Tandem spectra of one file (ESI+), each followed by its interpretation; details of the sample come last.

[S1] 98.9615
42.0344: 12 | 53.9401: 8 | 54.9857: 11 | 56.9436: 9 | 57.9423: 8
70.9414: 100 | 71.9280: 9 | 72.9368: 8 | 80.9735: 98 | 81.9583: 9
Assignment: Likely inorganic or metal-containing ion. (p = 0.80).

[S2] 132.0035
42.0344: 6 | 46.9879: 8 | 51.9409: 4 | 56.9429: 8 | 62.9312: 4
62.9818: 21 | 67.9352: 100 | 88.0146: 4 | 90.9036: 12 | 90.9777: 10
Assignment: Likely inorganic or metal-containing ion. (p = 0.80).

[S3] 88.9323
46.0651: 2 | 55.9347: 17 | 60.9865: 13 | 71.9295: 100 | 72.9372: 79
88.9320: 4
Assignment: Likely inorganic or metal-containing ion. (p = 0.80).

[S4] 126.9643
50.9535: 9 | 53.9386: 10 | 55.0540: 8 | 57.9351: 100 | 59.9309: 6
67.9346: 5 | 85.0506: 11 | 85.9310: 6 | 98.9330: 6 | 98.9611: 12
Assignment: Likely inorganic or metal-containing ion. (p = 0.80).

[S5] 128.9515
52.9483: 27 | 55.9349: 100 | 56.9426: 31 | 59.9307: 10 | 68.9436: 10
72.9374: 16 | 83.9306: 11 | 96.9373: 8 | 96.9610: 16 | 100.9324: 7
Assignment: Likely inorganic or metal-containing ion. (p = 0.80).

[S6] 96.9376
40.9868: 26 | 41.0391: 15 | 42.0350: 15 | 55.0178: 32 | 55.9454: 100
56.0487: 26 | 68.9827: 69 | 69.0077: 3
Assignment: Likely inorganic or metal-containing ion. (p = 0.80).

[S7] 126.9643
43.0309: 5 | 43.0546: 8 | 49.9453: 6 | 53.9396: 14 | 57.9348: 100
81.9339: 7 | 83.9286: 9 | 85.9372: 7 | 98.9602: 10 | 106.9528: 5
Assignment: Likely inorganic or metal-containing ion. (p = 0.80).

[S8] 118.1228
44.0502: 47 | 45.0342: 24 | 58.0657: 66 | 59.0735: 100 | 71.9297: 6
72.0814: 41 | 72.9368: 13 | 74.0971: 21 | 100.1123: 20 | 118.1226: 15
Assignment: [M+H]+ of C6H15NO, probably N,N-Diethylethanolamine, CCN(CC)CCO. (p = 0.80).
Ranked candidates for C6H15NO [M+H]+: N,N-Diethylethanolamine, CCN(CC)CCO 0.80; other 0.20
Peaks: 118.1226 C6H16NO+ (precursor); 100.1123 C6H14N+ loss of H2O; 74.0971 C4H12N+ loss of C2H4O; 72.0814 C4H10N+ loss of C2H6O; 58.0657 C3H8N+ loss of C3H8O; 45.0342 C2H5O+ loss of C4H11N; 44.0502 C2H6N+ loss of C4H10O

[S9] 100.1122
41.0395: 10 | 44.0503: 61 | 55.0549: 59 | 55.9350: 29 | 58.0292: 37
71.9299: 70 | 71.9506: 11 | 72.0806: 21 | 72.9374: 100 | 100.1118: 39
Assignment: C6H14N+; most likely C6H13N as [M+H]+. No structure assigned. Much of the strong signal is not assigned to this ion.

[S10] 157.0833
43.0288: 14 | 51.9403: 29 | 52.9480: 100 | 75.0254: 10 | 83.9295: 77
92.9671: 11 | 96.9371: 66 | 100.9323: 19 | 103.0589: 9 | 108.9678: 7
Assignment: Likely inorganic or metal-containing ion. (p = 0.80).

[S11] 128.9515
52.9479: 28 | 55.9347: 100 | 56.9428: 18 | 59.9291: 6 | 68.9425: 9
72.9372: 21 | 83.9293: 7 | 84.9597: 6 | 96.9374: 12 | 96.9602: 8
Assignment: Likely inorganic or metal-containing ion. (p = 0.80).

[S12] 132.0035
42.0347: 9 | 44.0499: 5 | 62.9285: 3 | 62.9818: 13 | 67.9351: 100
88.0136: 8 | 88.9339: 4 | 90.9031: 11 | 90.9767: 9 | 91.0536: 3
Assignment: Likely inorganic or metal-containing ion. (p = 0.80).

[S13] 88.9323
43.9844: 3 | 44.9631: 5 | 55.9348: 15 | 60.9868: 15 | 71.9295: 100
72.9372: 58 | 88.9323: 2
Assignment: Likely inorganic or metal-containing ion. (p = 0.80).

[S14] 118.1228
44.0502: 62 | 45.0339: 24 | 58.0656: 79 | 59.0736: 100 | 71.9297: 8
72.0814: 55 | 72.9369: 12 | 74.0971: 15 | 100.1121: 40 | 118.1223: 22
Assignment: [M+H]+ of C6H15NO, probably N,N-Diethylethanolamine, CCN(CC)CCO. (p = 0.80).
Ranked candidates for C6H15NO [M+H]+: N,N-Diethylethanolamine, CCN(CC)CCO 0.80; other 0.20
Peaks: 118.1223 C6H16NO+ (precursor); 100.1121 C6H14N+ loss of H2O; 74.0971 C4H12N+ loss of C2H4O; 72.0814 C4H10N+ loss of C2H6O; 58.0656 C3H8N+ loss of C3H8O; 45.0339 C2H5O+ loss of C4H11N; 44.0502 C2H6N+ loss of C4H10O

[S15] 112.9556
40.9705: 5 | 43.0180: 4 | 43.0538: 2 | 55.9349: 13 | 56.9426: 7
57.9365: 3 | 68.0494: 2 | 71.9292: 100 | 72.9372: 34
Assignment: Likely inorganic or metal-containing ion. (p = 0.80).

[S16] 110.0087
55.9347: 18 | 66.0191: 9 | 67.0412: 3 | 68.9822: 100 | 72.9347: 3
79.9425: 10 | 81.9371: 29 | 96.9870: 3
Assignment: Likely inorganic or metal-containing ion. (p = 0.80).

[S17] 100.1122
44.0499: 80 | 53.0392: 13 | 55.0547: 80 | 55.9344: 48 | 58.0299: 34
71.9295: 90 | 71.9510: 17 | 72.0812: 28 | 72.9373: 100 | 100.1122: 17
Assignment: C6H14N+; most likely C6H13N as [M+H]+. No structure assigned.

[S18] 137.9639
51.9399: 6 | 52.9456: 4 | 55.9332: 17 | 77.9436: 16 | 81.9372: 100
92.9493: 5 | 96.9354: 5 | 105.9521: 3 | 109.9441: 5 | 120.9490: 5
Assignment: Likely inorganic or metal-containing ion. (p = 0.80).

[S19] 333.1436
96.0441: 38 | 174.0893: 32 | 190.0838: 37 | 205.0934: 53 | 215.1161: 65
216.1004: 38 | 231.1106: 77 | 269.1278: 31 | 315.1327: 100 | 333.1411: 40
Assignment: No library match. Formula candidates: C17H21N2O5+ 0.89. If right, neutral C17H20N2O5, [M+H]+. Assuming C17H21N2O5+: main product ions: 315.1327 C17H19N2O4+, 269.1278 C16H17N2O2+, 216.1004 C13H14NO2+, 215.1161 C13H15N2O+, 96.0441 C5H6NO+. Neutral losses: H2O to 315.1327, CH2O2 + H2O to 269.1278.

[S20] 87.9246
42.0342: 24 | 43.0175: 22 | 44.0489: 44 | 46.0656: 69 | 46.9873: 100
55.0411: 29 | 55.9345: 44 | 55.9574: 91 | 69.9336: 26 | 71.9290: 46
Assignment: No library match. Formula: undetermined.

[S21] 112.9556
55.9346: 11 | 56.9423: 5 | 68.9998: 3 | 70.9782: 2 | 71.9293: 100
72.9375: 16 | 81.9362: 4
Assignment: Likely inorganic or metal-containing ion. (p = 0.80).

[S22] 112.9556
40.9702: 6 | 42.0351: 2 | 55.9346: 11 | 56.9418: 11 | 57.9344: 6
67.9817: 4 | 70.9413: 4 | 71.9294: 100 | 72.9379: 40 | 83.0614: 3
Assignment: Likely inorganic or metal-containing ion. (p = 0.80).

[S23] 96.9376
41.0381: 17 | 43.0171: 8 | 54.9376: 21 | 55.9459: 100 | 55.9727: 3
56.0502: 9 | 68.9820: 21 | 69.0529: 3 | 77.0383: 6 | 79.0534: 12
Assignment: Likely inorganic or metal-containing ion. (p = 0.80).

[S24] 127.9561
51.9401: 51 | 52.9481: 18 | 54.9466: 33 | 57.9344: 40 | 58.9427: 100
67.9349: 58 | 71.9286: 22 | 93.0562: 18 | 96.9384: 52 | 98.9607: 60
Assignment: Likely inorganic or metal-containing ion. (p = 0.80).

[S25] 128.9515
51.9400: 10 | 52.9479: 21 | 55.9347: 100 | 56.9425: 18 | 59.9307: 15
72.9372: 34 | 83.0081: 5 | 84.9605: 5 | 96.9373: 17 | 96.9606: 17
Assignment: Likely inorganic or metal-containing ion. (p = 0.80).

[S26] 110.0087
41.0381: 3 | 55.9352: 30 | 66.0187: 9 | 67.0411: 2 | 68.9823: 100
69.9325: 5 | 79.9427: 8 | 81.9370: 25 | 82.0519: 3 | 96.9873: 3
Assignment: Likely inorganic or metal-containing ion. (p = 0.80).

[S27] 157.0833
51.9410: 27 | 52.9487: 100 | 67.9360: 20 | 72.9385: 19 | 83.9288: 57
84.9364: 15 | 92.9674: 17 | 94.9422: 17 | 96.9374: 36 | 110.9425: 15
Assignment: Likely inorganic or metal-containing ion. (p = 0.80).

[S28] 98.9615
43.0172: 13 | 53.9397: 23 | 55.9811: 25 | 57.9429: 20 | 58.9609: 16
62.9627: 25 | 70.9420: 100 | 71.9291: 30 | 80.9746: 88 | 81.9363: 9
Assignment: Likely inorganic or metal-containing ion. (p = 0.80).

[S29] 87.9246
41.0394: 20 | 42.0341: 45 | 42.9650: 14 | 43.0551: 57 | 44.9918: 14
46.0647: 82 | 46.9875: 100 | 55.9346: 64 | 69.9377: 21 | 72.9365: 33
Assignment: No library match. Formula: undetermined.

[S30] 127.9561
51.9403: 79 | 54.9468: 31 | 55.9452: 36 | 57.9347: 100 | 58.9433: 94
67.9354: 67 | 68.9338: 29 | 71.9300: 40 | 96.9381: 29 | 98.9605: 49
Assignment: Likely inorganic or metal-containing ion. (p = 0.80).

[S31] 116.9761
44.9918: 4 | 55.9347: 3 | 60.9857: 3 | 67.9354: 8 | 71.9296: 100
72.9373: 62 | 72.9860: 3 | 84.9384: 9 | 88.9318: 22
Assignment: Likely inorganic or metal-containing ion. (p = 0.80).

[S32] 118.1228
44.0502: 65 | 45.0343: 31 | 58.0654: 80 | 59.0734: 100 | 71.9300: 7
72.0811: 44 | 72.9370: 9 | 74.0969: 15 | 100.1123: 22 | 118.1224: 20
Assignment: [M+H]+ of C6H15NO, probably N,N-Diethylethanolamine, CCN(CC)CCO. Likely class: Organonitrogen compounds. (p = 0.80).
Ranked candidates for C6H15NO [M+H]+: N,N-Diethylethanolamine, CCN(CC)CCO 0.80; other 0.20
Peaks: 118.1224 C6H16NO+ (precursor); 100.1123 C6H14N+ loss of H2O; 74.0969 C4H12N+ loss of C2H4O; 72.0811 C4H10N+ loss of C2H6O; 58.0654 C3H8N+ loss of C3H8O; 45.0343 C2H5O+ loss of C4H11N; 44.0502 C2H6N+ loss of C4H10O

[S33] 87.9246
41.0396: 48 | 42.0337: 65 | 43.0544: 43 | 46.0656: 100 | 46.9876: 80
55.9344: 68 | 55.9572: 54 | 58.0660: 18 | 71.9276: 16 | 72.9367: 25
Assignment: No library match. Formula: undetermined.

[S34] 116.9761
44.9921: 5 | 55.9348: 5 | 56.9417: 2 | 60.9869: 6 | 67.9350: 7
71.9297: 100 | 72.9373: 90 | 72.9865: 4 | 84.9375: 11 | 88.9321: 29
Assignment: Likely inorganic or metal-containing ion. (p = 0.80).

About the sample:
Sample origin: Homo sapiens
MS platform: 6545 Q-TOF LC/MS
Study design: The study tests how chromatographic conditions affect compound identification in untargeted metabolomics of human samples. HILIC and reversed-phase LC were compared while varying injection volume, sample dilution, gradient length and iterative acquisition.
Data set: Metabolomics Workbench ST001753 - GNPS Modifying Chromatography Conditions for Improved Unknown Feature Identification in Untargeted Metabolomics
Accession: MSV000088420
